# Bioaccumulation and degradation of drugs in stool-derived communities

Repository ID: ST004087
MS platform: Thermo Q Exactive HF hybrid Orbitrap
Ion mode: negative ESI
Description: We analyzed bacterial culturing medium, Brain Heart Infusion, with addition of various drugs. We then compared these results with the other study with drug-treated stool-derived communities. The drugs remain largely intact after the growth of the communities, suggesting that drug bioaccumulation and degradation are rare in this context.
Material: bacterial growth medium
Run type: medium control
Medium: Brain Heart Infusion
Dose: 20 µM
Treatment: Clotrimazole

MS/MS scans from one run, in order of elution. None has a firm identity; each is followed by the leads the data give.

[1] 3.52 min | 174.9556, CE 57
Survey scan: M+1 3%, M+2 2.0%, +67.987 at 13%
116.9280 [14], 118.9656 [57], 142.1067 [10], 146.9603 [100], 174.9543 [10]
Likely calcium adduct ion: CaC3H3O6-. This scan alone may not settle the call. Estimated probability 0.87.

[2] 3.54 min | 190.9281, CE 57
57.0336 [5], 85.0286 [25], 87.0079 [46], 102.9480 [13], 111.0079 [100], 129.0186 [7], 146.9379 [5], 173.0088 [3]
Reads as inorganic or metal-containing ion. This scan alone may not settle the call. Estimated probability 0.78. The spectrum may be mixed.

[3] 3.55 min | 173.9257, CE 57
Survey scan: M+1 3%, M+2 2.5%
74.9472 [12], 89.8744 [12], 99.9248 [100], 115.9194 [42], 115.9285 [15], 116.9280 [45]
Reads as metal adduct ion. Estimated probability 0.86.

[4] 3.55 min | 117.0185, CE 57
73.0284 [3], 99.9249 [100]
Composition C4H5O4-; not identified further. The spectrum may be mixed.

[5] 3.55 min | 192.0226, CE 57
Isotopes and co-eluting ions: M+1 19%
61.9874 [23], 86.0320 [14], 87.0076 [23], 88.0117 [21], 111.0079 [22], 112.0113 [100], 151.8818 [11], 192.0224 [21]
Composition C6H7O7-; not identified further. What was isolated is the M+1 isotope of that ion.

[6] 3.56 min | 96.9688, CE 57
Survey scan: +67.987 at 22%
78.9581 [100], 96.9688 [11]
Tentative composition CH2ClO3-. This scan alone may not settle the call. Estimated probability 0.79.
Annotated peaks: m/z 78.9581 CClO2- loss of H2O | m/z 96.9688 CH2ClO3- (precursor)

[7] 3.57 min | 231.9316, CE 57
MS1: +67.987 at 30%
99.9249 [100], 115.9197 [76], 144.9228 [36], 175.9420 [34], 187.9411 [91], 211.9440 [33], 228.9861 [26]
Reads as inorganic or metal-containing ion. Estimated probability 0.80.

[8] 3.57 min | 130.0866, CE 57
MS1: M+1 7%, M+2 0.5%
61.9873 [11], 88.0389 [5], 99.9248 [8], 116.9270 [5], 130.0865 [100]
Composition C6H12NO2-; not identified further. This scan alone may not settle the call.
